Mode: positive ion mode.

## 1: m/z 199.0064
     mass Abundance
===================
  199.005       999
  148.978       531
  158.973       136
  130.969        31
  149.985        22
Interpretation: Reads as inorganic or metal-containing ion. Observed at 15.1 min.

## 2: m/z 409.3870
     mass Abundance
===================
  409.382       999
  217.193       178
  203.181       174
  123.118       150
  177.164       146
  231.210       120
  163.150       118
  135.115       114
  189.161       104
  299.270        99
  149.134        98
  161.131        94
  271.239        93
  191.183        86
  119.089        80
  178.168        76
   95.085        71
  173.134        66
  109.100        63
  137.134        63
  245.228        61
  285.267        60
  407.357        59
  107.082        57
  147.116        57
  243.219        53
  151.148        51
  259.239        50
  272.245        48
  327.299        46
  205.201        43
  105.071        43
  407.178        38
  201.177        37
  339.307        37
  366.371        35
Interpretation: Tentative composition C30H49+. This scan alone may not settle the call. Observed at 15.8 min.
Peak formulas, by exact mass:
95.085 = C7H11+
105.071 = C8H9+
109.100 = C8H13+
123.118 = C9H15+
135.115 = C10H15+
137.134 = C10H17+
147.116 = C11H15+
149.134 = C11H17+
151.148 = C11H19+
161.131 = C12H17+
173.134 = C13H17+
177.164 = C13H21+
203.181 = C15H23+
217.193 = C16H25+ loss of C14H24
231.210 = C17H27+ loss of C13H22
245.228 = C18H29+ loss of C12H20
259.239 = C19H31+ loss of C11H18
271.239 = C20H31+ loss of C10H18
299.270 = C22H35+ loss of C8H14
339.307 = C25H39+ loss of C5H10
409.382 = C30H49+ precursor

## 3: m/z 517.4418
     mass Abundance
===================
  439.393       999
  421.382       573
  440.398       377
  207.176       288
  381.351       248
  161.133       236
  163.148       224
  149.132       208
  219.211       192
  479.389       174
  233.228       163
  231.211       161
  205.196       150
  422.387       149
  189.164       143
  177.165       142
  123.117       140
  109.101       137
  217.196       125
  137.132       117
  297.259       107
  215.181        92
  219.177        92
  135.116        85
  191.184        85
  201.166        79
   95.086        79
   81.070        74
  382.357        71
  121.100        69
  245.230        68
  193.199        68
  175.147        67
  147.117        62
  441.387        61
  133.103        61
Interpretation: Ranked ion formulas (unconfirmed): C37H57O+ 0.68. Assuming C37H57O+: assigned ions: 439.393 C31H51O+, 421.382 C31H49+, 381.351 C28H45+, 297.259 C22H33+, 233.228 C17H29+, 231.211 C17H27+, 219.211 C16H27+, 217.196 C16H25+, 215.181 C16H23+, 207.176 C14H23O+, 205.196 C15H25+, 189.164 C14H21+, 177.165 C13H21+, 175.147 C13H19+, 163.148 C12H19+, 161.133 C12H17+, 149.132 C11H17+, 147.117 C11H15+, 137.132 C10H17+, 135.116 C10H15+, 133.103 C10H13+, 123.117 C9H15+, 121.100 C9H13+, 109.101 C8H13+, 95.086 C7H11+, 81.070 C6H9+. Losses from the precursor: C6H6 to 439.393. Observed at 15.6 min.

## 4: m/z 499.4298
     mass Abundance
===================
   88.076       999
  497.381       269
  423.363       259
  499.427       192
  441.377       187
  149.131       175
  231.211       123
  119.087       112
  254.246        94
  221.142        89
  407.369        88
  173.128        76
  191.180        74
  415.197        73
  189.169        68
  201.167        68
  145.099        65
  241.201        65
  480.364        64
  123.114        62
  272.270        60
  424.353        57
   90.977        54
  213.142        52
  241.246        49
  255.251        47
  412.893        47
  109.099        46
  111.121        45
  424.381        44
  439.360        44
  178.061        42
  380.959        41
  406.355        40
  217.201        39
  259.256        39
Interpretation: Tentative composition C32H55N2O2+. Another ion of the same compound would help confirm this. Observed at 15.0 min.
Peak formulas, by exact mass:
88.076 = C4H10NO+
119.087 = C9H11+
149.131 = C11H17+
173.128 = C8H17N2O2+
191.180 = C14H23+
231.211 = C17H27+
254.246 = C16H32NO+
407.369 = C30H47+ loss of C2H8N2O2
423.363 = C30H47O+ loss of C2H8N2O
424.353 = C29H46NO+ loss of C3H9NO
439.360 = C30H47O2+ loss of C2H8N2
441.377 = C30H49O2+ loss of C2H6N2
499.427 = C32H55N2O2+ precursor

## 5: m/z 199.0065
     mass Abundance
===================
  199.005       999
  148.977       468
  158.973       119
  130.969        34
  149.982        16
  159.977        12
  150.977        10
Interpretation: Reads as inorganic or metal-containing ion. Observed at 14.7 min.

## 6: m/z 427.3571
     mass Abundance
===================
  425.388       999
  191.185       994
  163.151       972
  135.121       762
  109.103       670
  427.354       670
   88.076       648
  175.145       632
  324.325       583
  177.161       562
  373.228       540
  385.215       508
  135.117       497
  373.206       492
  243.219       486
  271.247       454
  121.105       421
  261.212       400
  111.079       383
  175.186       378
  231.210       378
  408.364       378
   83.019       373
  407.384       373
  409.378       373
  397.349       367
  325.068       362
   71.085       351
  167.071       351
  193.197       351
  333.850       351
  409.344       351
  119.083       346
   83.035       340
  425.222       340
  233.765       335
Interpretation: Tentative composition C29H47O2+. Much of the strong signal is not assigned to this ion. Observed at 14.7 min.

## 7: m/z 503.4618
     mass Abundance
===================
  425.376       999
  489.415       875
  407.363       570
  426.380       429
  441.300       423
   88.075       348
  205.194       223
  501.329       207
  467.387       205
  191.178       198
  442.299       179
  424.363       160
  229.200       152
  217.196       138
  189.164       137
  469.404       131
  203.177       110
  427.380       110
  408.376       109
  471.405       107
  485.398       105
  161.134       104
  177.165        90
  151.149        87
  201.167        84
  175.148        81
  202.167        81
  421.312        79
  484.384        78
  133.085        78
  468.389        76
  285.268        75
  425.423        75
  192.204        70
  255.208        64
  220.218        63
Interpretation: Low-mass fragments fit 151.149 C11H19+, 88.075 C4H10NO+. Observed at 15.8 min.

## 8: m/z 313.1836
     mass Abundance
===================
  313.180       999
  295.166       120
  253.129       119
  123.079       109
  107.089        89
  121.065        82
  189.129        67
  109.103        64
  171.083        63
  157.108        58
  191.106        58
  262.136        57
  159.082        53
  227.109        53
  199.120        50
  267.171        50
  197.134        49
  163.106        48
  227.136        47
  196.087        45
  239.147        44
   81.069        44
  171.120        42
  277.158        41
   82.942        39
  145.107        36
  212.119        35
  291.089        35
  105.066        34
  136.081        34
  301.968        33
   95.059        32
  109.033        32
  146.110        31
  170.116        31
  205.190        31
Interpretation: Tentative composition C20H25O3+. This scan alone may not settle the call. Observed at 15.6 min.

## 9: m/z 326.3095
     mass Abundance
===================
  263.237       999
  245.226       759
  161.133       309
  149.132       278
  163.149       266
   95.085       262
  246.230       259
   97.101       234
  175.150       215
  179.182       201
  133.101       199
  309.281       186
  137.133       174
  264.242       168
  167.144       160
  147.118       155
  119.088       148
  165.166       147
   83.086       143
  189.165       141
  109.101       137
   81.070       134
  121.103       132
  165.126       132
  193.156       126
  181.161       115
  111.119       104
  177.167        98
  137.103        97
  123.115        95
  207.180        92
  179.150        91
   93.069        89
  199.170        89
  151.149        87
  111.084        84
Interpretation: Losses from the precursor: NH3 to 309.281. Low-mass fragments fit 151.149 C11H19+, 137.133 C10H17+, 121.103 C9H13+, 97.101 C7H13+, 83.086 C6H11+. Observed at 14.7 min.

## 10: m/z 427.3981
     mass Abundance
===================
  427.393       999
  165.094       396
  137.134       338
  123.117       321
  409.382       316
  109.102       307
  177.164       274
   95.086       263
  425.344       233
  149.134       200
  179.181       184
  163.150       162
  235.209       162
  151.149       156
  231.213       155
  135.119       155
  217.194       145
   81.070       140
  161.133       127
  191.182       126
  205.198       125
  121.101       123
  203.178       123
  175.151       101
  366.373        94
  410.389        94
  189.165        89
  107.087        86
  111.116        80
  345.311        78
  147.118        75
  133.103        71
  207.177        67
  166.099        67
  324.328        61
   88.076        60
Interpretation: Ion C30H51O+, likely [M+H]+ of C30H50O; structure open. This scan alone may not settle the call. Observed at 15.8 min.
Peak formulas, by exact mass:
81.070 = C6H9+
95.086 = C7H11+
109.102 = C8H13+
111.116 = C8H15+
121.101 = C9H13+
123.117 = C9H15+
133.103 = C10H13+
137.134 = C10H17+
147.118 = C11H15+
149.134 = C11H17+
151.149 = C11H19+
161.133 = C12H17+
177.164 = C13H21+
179.181 = C13H23+
189.165 = C14H21+
203.178 = C15H23+
217.194 = C16H25+
231.213 = C17H27+ loss of C13H24O
345.311 = C24H41O+ loss of C6H10
409.382 = C30H49+ loss of H2O
427.393 = C30H51O+ precursor

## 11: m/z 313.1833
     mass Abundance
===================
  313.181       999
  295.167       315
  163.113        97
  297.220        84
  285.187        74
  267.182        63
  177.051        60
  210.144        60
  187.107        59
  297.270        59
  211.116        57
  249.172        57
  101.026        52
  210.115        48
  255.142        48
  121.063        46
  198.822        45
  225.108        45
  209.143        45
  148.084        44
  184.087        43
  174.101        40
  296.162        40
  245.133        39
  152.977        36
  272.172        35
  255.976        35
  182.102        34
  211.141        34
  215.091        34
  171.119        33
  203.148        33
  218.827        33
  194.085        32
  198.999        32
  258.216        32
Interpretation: Tentative composition C20H25O3+. This scan alone may not settle the call. Observed at 14.8 min.

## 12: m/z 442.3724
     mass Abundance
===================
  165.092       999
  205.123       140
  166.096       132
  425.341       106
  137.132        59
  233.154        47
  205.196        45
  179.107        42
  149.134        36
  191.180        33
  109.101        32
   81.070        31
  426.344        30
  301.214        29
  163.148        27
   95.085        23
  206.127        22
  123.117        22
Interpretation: Tentatively alpha-Tocotrienol, CC(C)=CCCC(C)=CCCC(C)=CCCC1(C)CCc2c(C)c(O)c(C)c(C)c2O1 or a related isomer (C29H44O2, [M+NH4]+). Class: Prenol lipids. Observed at 15.7 min.
Candidates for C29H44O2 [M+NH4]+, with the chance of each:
alpha-Tocotrienol, CC(C)=CCCC(C)=CCCC(C)=CCCC1(C)CCc2c(C)c(O)c(C)c(C)c2O1, p=37%
COc1cc2c(c(C)c1C)OC(C)(CCC=C(C)CCC=C(C)CCC=C(C)C)CC2, p=3%
something else, p=60%
Peak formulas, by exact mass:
137.132 = C10H17+
165.092 = C10H13O2+
179.107 = C11H15O2+
205.123 = C13H17O2+
205.196 = C15H25+
233.154 = C15H21O2+
425.341 = C29H45O2+ loss of NH3

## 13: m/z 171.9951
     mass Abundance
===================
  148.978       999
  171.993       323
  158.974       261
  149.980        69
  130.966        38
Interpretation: Reads as inorganic or metal-containing ion. Observed at 15.8 min.

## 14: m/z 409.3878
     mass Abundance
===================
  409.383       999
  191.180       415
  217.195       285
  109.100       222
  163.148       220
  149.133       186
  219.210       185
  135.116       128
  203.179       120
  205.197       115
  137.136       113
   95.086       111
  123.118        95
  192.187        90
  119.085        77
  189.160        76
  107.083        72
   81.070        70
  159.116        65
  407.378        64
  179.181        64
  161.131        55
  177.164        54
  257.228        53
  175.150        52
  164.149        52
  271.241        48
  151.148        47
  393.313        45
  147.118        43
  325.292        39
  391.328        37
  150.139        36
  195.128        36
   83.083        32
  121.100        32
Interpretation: Tentative composition C30H49+. This scan alone may not settle the call. Observed at 15.4 min.
Peak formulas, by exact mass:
81.070 = C6H9+
95.086 = C7H11+
109.100 = C8H13+
119.085 = C9H11+
121.100 = C9H13+
135.116 = C10H15+
147.118 = C11H15+
149.133 = C11H17+
151.148 = C11H19+
159.116 = C12H15+
161.131 = C12H17+
163.148 = C12H19+
177.164 = C13H21+
179.181 = C13H23+
191.180 = C14H23+
203.179 = C15H23+
205.197 = C15H25+
217.195 = C16H25+ loss of C14H24
219.210 = C16H27+ loss of C14H22
257.228 = C19H29+ loss of C11H20
271.241 = C20H31+ loss of C10H18
325.292 = C24H37+ loss of C6H12

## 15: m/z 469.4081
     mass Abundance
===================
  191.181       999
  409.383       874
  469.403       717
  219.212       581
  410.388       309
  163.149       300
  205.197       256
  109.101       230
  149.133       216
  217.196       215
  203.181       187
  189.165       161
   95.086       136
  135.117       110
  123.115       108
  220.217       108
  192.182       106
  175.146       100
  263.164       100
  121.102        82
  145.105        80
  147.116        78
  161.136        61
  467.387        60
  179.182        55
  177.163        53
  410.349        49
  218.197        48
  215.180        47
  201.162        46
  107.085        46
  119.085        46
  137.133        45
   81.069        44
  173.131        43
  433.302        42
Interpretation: Ion C32H53O2+, likely [M+H]+ of C32H52O2; structure open. This scan alone may not settle the call. Observed at 15.3 min.
Candidates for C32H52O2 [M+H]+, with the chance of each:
beta-amyrin acetate, CC(=O)OC1CCC2(C)C(CCC3(C)C2CC=C2C4CC(C)(C)CCC4(C)CCC23C)C1(C)C, p=6%
CC(=O)OC1CCC2(C)C(CCC3(C)C2CC=C2C4C(C)C(C)CCC4(C)CCC23C)C1(C)C, p=5%
something else, p=89%
Peak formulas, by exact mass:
81.069 = C6H9+
95.086 = C7H11+
107.085 = C8H11+
109.101 = C8H13+
119.085 = C9H11+
121.102 = C9H13+
123.115 = C9H15+
135.117 = C10H15+
137.133 = C10H17+
147.116 = C11H15+
149.133 = C11H17+
163.149 = C12H19+
173.131 = C13H17+
175.146 = C13H19+
177.163 = C13H21+
189.165 = C14H21+
191.181 = C14H23+
201.162 = C15H21+
203.181 = C15H23+
215.180 = C16H23+
217.196 = C16H25+
219.212 = C16H27+
409.383 = C30H49+ loss of C2H4O2
469.403 = C32H53O2+ precursor

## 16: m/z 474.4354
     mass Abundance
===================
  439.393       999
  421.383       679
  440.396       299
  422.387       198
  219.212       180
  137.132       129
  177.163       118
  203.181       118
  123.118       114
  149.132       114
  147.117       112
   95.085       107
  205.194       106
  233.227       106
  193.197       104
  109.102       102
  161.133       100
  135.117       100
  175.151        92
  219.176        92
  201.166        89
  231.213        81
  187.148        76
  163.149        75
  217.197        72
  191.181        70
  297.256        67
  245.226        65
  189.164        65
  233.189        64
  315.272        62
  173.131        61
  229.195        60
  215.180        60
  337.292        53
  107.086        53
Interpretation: Tentative composition C31H56NO2+. Another ion of the same compound would help confirm this. Observed at 15.6 min.
Peak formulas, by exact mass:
95.085 = C7H11+
107.086 = C8H11+
109.102 = C8H13+
123.118 = C9H15+
135.117 = C10H15+
137.132 = C10H17+
147.117 = C11H15+
149.132 = C11H17+
161.133 = C12H17+
163.149 = C12H19+
173.131 = C13H17+
177.163 = C13H21+
187.148 = C14H19+
189.164 = C14H21+
191.181 = C14H23+
193.197 = C14H25+
203.181 = C15H23+
205.194 = C15H25+
215.180 = C16H23+
217.197 = C16H25+
219.176 = C15H23O+
219.212 = C16H27+
229.195 = C17H25+
233.189 = C16H25O+
233.227 = C17H29+
245.226 = C18H29+
421.383 = C31H49+ loss of 2 H2O + NH3
439.393 = C31H51O+ loss of H2O + NH3

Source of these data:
Instrument: Maxis II q-TOF
Preparation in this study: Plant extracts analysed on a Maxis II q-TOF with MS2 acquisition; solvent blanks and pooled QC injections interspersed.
Run type: pooled QC
Title: Various plant parts
